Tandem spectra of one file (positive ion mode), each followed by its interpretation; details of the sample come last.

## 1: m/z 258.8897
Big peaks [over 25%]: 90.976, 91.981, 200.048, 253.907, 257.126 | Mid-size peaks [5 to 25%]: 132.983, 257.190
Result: Tentative composition C7H3Cl4O2+. A better scan would help confirm this. Some main peaks are unassigned, so the spectrum may be mixed. Retention time: 587 s.

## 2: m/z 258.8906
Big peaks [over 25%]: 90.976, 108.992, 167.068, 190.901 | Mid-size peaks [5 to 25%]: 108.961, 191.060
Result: Tentative composition C7H3Cl4O2+. A better scan would help confirm this. Some main peaks are unassigned, so the spectrum may be mixed. Retention time: 593 s.

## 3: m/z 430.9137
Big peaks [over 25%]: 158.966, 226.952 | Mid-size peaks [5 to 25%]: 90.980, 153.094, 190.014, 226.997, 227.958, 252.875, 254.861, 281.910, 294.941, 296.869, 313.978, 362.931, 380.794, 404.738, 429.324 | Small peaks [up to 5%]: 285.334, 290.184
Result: Reads as inorganic or metal-containing ion. (p = 0.80). Retention time: 594 s.

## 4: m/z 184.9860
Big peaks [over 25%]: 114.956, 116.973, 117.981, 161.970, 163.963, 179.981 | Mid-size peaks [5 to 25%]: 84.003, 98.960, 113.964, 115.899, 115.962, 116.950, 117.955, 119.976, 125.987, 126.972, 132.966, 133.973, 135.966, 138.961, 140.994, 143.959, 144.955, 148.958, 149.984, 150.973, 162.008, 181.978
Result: Reads as inorganic or metal-containing ion. (p = 0.80). Retention time: 598 s.

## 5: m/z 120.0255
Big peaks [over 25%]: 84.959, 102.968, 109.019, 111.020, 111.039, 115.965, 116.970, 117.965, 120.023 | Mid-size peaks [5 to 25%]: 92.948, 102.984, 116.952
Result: Reads as inorganic or metal-containing ion. A better scan would help confirm this. (p = 0.77). Retention time: 599 s.

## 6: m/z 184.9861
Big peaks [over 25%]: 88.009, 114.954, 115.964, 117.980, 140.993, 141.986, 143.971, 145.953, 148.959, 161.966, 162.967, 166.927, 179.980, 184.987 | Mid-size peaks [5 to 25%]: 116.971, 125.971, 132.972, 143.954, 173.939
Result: Reads as inorganic or metal-containing ion. A better scan would help confirm this. (p = 0.74). Retention time: 587 s.

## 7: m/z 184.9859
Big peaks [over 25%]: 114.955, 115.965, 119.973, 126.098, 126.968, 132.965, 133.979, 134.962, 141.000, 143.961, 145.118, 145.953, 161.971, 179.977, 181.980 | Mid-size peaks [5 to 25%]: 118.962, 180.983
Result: Reads as inorganic or metal-containing ion. A better scan would help confirm this. (p = 0.78). Retention time: 594 s.

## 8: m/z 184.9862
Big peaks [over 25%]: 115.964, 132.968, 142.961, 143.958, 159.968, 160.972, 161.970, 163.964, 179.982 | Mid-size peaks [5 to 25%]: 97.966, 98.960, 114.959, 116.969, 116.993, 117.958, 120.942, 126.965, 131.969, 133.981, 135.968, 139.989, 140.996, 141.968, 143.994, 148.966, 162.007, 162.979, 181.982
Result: Reads as inorganic or metal-containing ion. A better scan would help confirm this. (p = 0.78). Retention time: 600 s.

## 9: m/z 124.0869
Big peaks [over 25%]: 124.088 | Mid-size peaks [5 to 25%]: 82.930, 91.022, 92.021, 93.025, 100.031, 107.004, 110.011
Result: Tentative composition C6H10N3+. A better scan would help confirm this. Retention time: 597 s.

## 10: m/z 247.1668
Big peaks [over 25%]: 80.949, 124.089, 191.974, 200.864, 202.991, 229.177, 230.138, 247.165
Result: Tentative composition C12H19N6+. A better scan would help confirm this. Some main peaks are unassigned, so the spectrum may be mixed. Retention time: 587 s.

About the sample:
Species: Homo sapiens
Instrument: maXis
Time: week 0.5
Treatment: personal products before study
Clinical group: healthy
Method: C18 positive ESI, maXis Q-TOF
Material: skin swab, Armpit
Title: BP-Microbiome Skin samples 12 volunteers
